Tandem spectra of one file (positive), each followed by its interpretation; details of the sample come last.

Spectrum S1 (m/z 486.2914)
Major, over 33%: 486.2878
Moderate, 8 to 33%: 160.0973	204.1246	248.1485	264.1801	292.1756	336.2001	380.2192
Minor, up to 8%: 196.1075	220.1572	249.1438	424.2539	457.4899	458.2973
Precursor loses CO to 458.2973. Eluted at 2.6 min.

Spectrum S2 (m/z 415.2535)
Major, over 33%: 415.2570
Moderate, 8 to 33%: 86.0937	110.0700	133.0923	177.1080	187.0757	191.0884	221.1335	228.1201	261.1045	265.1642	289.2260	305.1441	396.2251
Ion formula C18H39O10+; adduct and structure open. This scan alone may not settle the call. Eluted at 2.6 min.

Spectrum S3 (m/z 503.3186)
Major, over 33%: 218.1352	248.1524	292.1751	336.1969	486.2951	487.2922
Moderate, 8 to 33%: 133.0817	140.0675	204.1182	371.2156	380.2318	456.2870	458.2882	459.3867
Precursor loses NH3 to 486.2951. Eluted at 2.7 min.

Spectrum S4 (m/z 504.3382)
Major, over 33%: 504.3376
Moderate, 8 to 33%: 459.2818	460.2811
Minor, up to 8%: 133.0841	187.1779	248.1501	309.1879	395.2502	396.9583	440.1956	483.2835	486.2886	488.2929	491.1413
Best ion formula, uncertain: C22H50NO11+. This spectrum alone may not be enough to confirm it. Eluted at 2.7 min.

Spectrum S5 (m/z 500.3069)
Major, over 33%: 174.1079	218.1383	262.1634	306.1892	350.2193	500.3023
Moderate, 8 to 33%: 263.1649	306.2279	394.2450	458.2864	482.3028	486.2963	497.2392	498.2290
Best ion formula, uncertain: C22H46NO11+. Another ion of the same compound would help confirm this. Estimated probability 0.85. Eluted at 2.7 min.
Peak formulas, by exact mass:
  500.3023: C22H46NO11+ (precursor)
  394.2450: C18H36NO8+
  350.2193: C16H32NO7+
  306.2279: C15H32NO5+
  306.1892: C14H28NO6+
  262.1634: C12H24NO5+
  218.1383: C10H20NO4+

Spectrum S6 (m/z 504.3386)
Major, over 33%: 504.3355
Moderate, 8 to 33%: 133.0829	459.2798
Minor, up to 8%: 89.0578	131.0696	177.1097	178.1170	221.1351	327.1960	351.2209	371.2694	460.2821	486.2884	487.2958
Best ion formula, uncertain: C22H50NO11+. This spectrum alone may not be enough to confirm it. Eluted at 2.7 min.

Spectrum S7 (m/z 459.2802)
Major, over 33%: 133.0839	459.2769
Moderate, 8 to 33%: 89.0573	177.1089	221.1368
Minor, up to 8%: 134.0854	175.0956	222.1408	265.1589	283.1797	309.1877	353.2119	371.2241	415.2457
[M+H]+ of C20H42O11: decaethylene glycol, OCCOCCOCCOCCOCCOCCOCCOCCOCCOCCO. Eluted at 2.7 min.

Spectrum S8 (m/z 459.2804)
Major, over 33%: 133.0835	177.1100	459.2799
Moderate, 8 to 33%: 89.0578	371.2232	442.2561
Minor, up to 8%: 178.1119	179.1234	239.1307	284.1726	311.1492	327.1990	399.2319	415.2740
Ion formula C20H43O11+; adduct and structure open. Eluted at 2.7 min.

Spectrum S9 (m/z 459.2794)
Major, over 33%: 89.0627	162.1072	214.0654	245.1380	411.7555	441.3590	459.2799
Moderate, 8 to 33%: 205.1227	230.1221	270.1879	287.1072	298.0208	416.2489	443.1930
Ion formula C20H43O11+; adduct and structure open. This scan alone may not settle the call. Some main peaks are unassigned, so the spectrum may be mixed. Eluted at 2.8 min.

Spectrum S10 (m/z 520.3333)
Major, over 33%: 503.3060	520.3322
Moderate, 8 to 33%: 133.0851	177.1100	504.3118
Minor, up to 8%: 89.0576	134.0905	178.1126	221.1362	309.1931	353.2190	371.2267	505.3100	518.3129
[M+NH4]+ of C22H46O12, probably undecaethylene glycol, OCCOCCOCCOCCOCCOCCOCCOCCOCCOCCOCCO. Class: Organooxygen compounds. Estimated probability 0.85. Eluted at 2.8 min.
Candidates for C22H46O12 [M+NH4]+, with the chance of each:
  undecaethylene glycol, OCCOCCOCCOCCOCCOCCOCCOCCOCCOCCOCCO: 85%
  other: 15%
Peak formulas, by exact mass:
  520.3322: C22H50NO12+ (precursor)
  503.3060: C22H47O12+ (loss of NH3)
  221.1362: C10H21O5+ from *CCOCCOCCOCCOCCO
  177.1100: C8H17O4+ from *CCOCCOCCOCCO
  133.0851: C6H13O3+ from *CCOCCOCCO

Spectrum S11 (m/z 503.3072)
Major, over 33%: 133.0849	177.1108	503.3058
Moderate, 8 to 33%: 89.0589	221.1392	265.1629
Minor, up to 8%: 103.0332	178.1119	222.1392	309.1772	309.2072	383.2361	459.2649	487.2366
[M+H]+ of C22H46O12, probably undecaethylene glycol, OCCOCCOCCOCCOCCOCCOCCOCCOCCOCCOCCO. Class: Organooxygen compounds. Estimated probability 0.83. Eluted at 2.8 min.
Candidates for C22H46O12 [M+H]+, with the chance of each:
  undecaethylene glycol, OCCOCCOCCOCCOCCOCCOCCOCCOCCOCCOCCO: 83%
  other: 17%
Peak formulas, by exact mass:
  265.1629: C12H25O6+ from *CCOCCOCCOCCOCCOCCO
  221.1392: C10H21O5+ from *CCOCCOCCOCCOCCO
  177.1108: C8H17O4+ from *CCOCCOCCOCCO
  133.0849: C6H13O3+ from *CCOCCOCCO
  89.0589: C4H9O2+ from *CCOCCO

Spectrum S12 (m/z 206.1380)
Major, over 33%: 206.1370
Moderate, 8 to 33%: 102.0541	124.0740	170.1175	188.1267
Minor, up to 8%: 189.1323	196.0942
[M+H]+ of C9H19NO4; a weak lead is Dexpanthenol, CC(C)(CO)C(O)C(=O)NCCCO or something close to it. Estimated probability 0.50. Eluted at 2.8 min.
Candidates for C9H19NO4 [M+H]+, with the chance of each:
  Dexpanthenol, CC(C)(CO)C(O)C(=O)NCCCO: 43%
  CCCC(O)C1NC(CO)C(O)C1O: 6%
  other: 51%
Peak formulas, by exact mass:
  206.1370: C9H20NO4+ (precursor)
  188.1267: C9H18NO3+ (loss of H2O)
  170.1175: C9H16NO2+ (loss of 2 H2O)
  124.0740: C7H10NO+ (loss of C2H10O3)
  102.0541: C4H8NO2+

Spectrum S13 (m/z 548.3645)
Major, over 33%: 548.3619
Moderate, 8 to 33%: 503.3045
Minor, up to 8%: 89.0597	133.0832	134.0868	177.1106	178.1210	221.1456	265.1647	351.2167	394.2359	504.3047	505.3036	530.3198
Best ion formula, uncertain: C24H54NO12+. Class: Organooxygen compounds. This scan alone may not settle the call. Estimated probability 0.75. Eluted at 2.8 min.
Peak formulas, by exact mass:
  548.3619: C24H54NO12+ (precursor)
  504.3047: C21H46NO12+ (loss of C3H8)
  503.3045: C22H47O12+ (loss of C2H7N)
  265.1647: C12H25O6+
  178.1210: C11H16NO+
  177.1106: C8H17O4+
  89.0597: C4H9O2+

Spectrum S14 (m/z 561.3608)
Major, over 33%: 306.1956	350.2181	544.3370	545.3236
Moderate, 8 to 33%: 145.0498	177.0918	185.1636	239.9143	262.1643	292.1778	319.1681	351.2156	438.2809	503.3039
Best ion formula, uncertain: C24H53N2O12+. This scan alone may not settle the call. Estimated probability 0.72. Eluted at 2.8 min.
Peak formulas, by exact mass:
  545.3236: C23H49N2O12+ (loss of CH4)
  544.3370: C24H50NO12+ (loss of NH3)
  503.3039: C22H47O12+ (loss of C2H6N2)
  262.1643: C12H24NO5+
  185.1636: C10H21N2O+
  177.0918: C11H13O2+
  145.0498: C6H9O4+

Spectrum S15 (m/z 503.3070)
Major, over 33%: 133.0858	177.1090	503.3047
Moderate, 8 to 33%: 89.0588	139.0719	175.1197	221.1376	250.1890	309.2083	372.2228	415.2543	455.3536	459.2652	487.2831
Best ion formula, uncertain: C22H47O12+. This scan alone may not settle the call. Eluted at 2.8 min.

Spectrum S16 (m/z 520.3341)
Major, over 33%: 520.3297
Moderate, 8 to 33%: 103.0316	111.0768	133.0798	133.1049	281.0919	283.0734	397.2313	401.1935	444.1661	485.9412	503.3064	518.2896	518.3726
Ion formula C22H50NO12+; adduct and structure open. This scan alone may not settle the call. Eluted at 2.8 min.

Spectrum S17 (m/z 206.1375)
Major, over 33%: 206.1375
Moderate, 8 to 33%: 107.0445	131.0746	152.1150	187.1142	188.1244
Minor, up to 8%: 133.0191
Ion formula C9H20NO4+; adduct and structure open. This scan alone may not settle the call. Eluted at 2.8 min.

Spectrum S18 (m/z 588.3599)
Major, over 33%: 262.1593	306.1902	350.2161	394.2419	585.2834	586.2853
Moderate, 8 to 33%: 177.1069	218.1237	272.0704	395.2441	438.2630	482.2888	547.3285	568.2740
Best ion formula, uncertain: C26H54NO13+. Another ion of the same compound would help confirm this. Estimated probability 0.75. Eluted at 2.9 min.
Peak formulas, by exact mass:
  547.3285: C24H51O13+ (loss of C2H3N)
  394.2419: C18H36NO8+
  350.2161: C16H32NO7+
  306.1902: C14H28NO6+
  262.1593: C19H20N+

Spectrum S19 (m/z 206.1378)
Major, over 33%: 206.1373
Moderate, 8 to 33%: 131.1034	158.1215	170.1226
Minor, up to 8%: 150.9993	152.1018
Best ion formula, uncertain: C9H20NO4+. This scan alone may not settle the call. Eluted at 2.9 min.

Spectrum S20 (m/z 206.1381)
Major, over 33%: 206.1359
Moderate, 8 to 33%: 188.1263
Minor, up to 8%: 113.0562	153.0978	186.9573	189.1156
Likely formula C9H19NO4 ([M+H]+, ion C9H20NO4+). Eluted at 2.9 min.

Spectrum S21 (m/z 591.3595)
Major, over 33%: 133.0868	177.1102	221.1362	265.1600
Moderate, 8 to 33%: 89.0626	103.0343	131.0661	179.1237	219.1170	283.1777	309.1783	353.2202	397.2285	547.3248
[M+H]+ of C26H54O14, probably HO-PEG13-OH, OCCOCCOCCOCCOCCOCCOCCOCCOCCOCCOCCOCCOCCO. Class: Organooxygen compounds. Estimated probability 0.83. Eluted at 2.9 min.
Candidates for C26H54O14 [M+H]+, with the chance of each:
  HO-PEG13-OH, OCCOCCOCCOCCOCCOCCOCCOCCOCCOCCOCCOCCOCCO: 83%
  other: 17%
Peak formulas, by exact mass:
  353.2202: C16H33O8+ from *CCOCCOCCOCCOCCOCCOCCOCCO
  283.1777: C12H27O7+ from *OCCOCCOCCOCCOCCOCCO
  265.1600: C19H21O+
  221.1362: C10H21O5+ from *CCOCCOCCOCCOCCO
  219.1170: C17H15+
  177.1102: C8H17O4+ from *CCOCCOCCOCCO
  133.0868: C6H13O3+ from *CCOCCOCCO

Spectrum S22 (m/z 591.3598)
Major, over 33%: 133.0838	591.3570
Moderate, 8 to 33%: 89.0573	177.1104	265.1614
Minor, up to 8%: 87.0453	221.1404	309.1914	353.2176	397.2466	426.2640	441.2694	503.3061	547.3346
[M+H]+ of C26H54O14, probably HO-PEG13-OH, OCCOCCOCCOCCOCCOCCOCCOCCOCCOCCOCCOCCOCCO. Class: Organooxygen compounds. Estimated probability 0.87. Eluted at 3.0 min.
Candidates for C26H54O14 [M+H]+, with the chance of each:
  HO-PEG13-OH, OCCOCCOCCOCCOCCOCCOCCOCCOCCOCCOCCOCCOCCO: 87%
  other: 13%
Peak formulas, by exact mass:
  591.3570: C26H55O14+ (precursor)
  547.3346: C24H51O13+ (loss of C2H4O)
  503.3061: C22H47O12+ from *OCCOCCOCCOCCOCCOCCOCCOCCOCCOCCOCCO
  441.2694: C20H41O10+ from *CCOCCOCCOCCOCCOCCOCCOCCOCCOCCO
  397.2466: C18H37O9+ from *CCOCCOCCOCCOCCOCCOCCOCCOCCO
  353.2176: C16H33O8+ from *CCOCCOCCOCCOCCOCCOCCOCCO
  309.1914: C14H29O7+ from *CCOCCOCCOCCOCCOCCOCCO
  221.1404: C10H21O5+ from *CCOCCOCCOCCOCCO
  177.1104: C8H17O4+ from *CCOCCOCCOCCO
  133.0838: C6H13O3+ from *CCOCCOCCO
  87.0453: C4H7O2+

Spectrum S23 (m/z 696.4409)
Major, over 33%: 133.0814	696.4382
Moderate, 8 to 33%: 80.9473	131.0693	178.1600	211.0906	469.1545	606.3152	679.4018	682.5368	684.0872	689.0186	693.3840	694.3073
Best ion formula, uncertain: C30H66NO16+. This scan alone may not settle the call. Some main peaks are unassigned, so the spectrum may be mixed. Eluted at 3.1 min.

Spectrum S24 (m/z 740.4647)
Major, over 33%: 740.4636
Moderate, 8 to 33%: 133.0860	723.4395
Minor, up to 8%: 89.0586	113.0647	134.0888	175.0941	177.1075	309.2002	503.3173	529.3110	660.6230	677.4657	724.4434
[M+NH4]+ of C32H66O17, probably HO-PEG16-OH, OCCOCCOCCOCCOCCOCCOCCOCCOCCOCCOCCOCCOCCOCCOCCOCCO. Eluted at 3.1 min.

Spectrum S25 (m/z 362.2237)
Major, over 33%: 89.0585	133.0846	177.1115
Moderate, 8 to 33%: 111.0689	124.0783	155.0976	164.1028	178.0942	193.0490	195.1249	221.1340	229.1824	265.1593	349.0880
Fragments with one fitting formula: 89.0585 C4H9O2+. Possible markers: 89.0585 (polyethylene glycol unit). Eluted at 3.2 min.

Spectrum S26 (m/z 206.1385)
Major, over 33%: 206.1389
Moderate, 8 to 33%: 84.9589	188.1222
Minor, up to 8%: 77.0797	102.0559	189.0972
Best ion formula, uncertain: C9H20NO4+. Eluted at 3.2 min.

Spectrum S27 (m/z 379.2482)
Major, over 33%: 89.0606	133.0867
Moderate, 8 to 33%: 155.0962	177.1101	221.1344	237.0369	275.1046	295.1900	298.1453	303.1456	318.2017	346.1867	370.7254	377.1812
Best ion formula, uncertain: C22H35O5+. Some main peaks are unassigned, so the spectrum may be mixed. Eluted at 3.2 min.

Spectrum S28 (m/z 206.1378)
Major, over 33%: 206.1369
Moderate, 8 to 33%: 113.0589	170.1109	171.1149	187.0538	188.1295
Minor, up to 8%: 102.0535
[M+H]+ of C9H19NO4; best candidate, uncertain: Dexpanthenol, CC(C)(CO)C(O)C(=O)NCCCO. Eluted at 3.2 min.

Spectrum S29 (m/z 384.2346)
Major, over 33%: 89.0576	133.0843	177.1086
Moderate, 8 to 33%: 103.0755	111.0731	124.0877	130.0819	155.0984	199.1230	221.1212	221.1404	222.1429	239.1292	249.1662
Best ion formula, uncertain: C18H35NNaO6+. Another ion of the same compound would help confirm this. Eluted at 3.2 min.

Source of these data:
Organism or sample type: Homo sapiens
Instrument: maXis
Preparation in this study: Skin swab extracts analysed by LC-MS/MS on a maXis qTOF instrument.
Material: skin swab extract
Project: skin swabs
Keywords: skin swabs, lesions
